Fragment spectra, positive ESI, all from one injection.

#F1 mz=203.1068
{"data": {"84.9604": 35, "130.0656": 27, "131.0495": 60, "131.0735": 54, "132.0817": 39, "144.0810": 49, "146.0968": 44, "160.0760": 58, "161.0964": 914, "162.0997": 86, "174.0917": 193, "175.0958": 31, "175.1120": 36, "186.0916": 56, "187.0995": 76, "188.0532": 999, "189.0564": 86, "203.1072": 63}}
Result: Best ion formula, uncertain: C13H15O2+. Possibly formed in the source. Retention time: 21.1 min.

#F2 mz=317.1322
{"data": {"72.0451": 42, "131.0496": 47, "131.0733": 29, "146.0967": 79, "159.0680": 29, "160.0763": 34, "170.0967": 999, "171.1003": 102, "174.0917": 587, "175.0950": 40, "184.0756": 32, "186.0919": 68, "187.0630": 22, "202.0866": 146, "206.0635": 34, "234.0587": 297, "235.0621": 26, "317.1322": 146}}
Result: C17H21N2O2S+; most likely C17H20N2O2S as [M+H]+. No structure assigned. Class: Naphthalenes. Estimated probability 0.76. Retention time: 21.2 min.
Annotated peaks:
  72.0451 C3H6NO+
  131.0496 C9H7O+
  146.0967 C10H12N+
  186.0919 C12H12NO+
  202.0866 C12H12NO2+
  234.0587 C12H12NO2S+ (C5H9N lost)
  317.1322 precursor

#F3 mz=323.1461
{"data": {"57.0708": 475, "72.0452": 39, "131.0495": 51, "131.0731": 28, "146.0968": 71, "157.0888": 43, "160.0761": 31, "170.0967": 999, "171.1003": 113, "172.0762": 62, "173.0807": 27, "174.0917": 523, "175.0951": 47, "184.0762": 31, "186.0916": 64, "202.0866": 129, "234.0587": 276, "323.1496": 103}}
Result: By mass alone: 57.0708 C4H9+. Retention time: 21.2 min.

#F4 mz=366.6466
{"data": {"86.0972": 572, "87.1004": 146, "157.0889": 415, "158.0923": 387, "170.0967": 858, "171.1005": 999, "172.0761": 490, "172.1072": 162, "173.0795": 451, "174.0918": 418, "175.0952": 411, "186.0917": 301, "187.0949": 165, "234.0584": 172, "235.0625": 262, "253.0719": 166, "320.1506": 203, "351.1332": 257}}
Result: By mass alone: 86.0972 C5H12N+. Retention time: 21.2 min.

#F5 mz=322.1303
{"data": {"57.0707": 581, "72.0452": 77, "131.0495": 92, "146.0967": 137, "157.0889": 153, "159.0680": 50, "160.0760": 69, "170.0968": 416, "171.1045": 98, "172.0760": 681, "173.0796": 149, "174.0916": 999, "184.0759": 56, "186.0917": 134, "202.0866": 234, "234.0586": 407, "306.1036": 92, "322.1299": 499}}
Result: Best ion formula, uncertain: C17H16N5O2+. Estimated probability 0.56. Retention time: 21.2 min.
Annotated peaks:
  57.0707 C4H9+
  72.0452 C3H6NO+
  131.0495 C9H7O+
  146.0967 C10H12N+
  157.0889 C11H11N+•
  159.0680 C8H7N4+
  160.0760 C10H10NO+
  172.0760 C11H10NO+
  184.0759 C12H10NO+
  186.0917 C12H12NO+
  202.0866 C12H12NO2+
  322.1299 precursor

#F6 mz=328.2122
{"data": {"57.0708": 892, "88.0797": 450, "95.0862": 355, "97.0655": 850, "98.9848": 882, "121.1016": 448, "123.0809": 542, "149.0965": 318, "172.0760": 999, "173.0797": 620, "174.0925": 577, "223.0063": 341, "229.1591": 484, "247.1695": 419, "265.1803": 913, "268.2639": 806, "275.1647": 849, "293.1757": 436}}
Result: Best ion formula, uncertain: C17H30NO5+. Estimated probability 0.87. Retention time: 21.2 min.
Annotated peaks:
  57.0708 C4H9+
  95.0862 C7H11+
  97.0655 C6H9O+
  121.1016 C9H13+
  123.0809 C8H11O+
  149.0965 C10H13O+
  172.0760 C11H10NO+
  229.1591 C16H21O+ (CH9NO4 lost)
  247.1695 C16H23O2+ (CH7NO3 lost)
  265.1803 C16H25O3+ (CH5NO2 lost)
  275.1647 C17H23O3+ (2 H2O + NH3 lost)
  293.1757 C17H25O4+ (H2O + NH3 lost)

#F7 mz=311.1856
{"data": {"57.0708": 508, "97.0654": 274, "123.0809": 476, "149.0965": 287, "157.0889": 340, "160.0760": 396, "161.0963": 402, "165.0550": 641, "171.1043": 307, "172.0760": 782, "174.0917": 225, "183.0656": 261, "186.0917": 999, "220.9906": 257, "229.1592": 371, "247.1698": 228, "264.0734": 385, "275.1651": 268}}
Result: Best ion formula, uncertain: C17H27O5+. Retention time: 21.2 min.

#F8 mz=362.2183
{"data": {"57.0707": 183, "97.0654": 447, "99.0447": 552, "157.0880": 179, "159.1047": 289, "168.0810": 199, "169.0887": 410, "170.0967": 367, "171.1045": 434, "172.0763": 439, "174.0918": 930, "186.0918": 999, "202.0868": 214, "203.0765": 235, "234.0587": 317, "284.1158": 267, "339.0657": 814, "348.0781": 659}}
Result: Best ion formula, uncertain: C17H32NO7+. A better scan would help confirm this. Estimated probability 0.82. Retention time: 21.2 min.
Annotated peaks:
  57.0707 C4H9+
  97.0654 C6H9O+
  99.0447 C5H7O2+
  159.1047 C11H13N+•
  168.0810 C12H10N+
  169.0887 C12H11N+•
  172.0763 C11H10NO+
  186.0918 C12H12NO+

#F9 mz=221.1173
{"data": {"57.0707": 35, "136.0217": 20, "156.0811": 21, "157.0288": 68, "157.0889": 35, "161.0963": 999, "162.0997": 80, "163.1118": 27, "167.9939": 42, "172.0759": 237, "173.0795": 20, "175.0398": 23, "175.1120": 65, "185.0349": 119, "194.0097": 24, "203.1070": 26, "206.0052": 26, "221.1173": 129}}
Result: Best ion formula, uncertain: C13H17O3+. The call may need more than this one scan. Estimated probability 0.84. Retention time: 21.2 min.
Annotated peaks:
  161.0963 C11H13O+ (C2H4O2 lost)
  175.1120 C12H15O+ (CH2O2 lost)
  221.1173 precursor

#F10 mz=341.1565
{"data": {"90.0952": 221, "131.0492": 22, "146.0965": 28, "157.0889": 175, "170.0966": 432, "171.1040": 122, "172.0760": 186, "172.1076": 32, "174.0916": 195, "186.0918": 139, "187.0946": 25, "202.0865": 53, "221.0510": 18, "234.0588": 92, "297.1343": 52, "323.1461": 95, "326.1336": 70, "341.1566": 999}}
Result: Precursor loses H2O to 323.1461. Retention time: 21.2 min.

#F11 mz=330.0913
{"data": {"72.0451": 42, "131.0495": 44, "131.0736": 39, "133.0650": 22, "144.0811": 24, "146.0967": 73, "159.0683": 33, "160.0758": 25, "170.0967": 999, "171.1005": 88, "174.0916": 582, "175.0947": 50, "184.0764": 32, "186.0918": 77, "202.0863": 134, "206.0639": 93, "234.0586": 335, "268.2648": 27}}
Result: C16H16N3O3S+; most likely C16H15N3O3S as [M+H]+. No structure assigned. Class: Naphthalenes. Estimated probability 0.87. Retention time: 21.2 min.
Annotated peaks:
  72.0451 C3H6NO+
  131.0495 C9H7O+
  146.0967 C10H12N+
  186.0918 C12H12NO+
  202.0863 C12H12NO2+
  206.0639 C11H12NOS+
  234.0586 C12H12NO2S+ (C4H4N2O lost)

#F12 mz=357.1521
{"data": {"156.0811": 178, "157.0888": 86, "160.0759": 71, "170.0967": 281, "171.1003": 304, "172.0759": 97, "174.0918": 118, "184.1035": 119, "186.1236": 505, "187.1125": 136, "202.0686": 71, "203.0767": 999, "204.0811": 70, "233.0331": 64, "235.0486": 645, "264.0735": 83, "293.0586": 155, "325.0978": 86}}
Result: By mass alone: 156.0811 C11H10N+. Retention time: 21.2 min.

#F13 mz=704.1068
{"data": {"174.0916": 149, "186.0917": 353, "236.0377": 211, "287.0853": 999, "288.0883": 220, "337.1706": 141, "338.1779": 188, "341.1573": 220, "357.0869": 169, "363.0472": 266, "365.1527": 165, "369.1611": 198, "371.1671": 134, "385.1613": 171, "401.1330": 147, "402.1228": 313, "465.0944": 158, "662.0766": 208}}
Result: Candidate ion formulas, none certain: C26H30N3O16S2+ (score 0.08, explains 100%). Retention time: 21.2 min.

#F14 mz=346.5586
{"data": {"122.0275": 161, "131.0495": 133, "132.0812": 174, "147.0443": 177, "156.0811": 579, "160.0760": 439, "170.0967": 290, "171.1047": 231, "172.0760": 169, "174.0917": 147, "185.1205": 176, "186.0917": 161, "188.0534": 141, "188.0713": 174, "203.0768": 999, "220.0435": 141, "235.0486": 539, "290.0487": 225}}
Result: By mass alone: 132.0812 C9H10N+. Retention time: 21.2 min.

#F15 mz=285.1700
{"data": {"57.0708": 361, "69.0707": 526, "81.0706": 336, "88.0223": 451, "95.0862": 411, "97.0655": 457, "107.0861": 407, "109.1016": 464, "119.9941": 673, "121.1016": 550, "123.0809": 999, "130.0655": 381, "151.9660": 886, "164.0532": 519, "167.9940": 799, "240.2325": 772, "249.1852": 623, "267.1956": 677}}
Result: Best ion formula, uncertain: C15H25O5+. Estimated probability 0.81. Retention time: 21.2 min.
Annotated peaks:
  57.0708 C4H9+
  69.0707 C5H9+
  81.0706 C6H9+
  95.0862 C7H11+
  97.0655 C6H9O+
  107.0861 C8H11+
  109.1016 C8H13+
  121.1016 C9H13+
  123.0809 C8H11O+

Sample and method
Source given for the study: environmental samples
Method: amino acid targeted analysis
Material: fracking fluid
Dataset: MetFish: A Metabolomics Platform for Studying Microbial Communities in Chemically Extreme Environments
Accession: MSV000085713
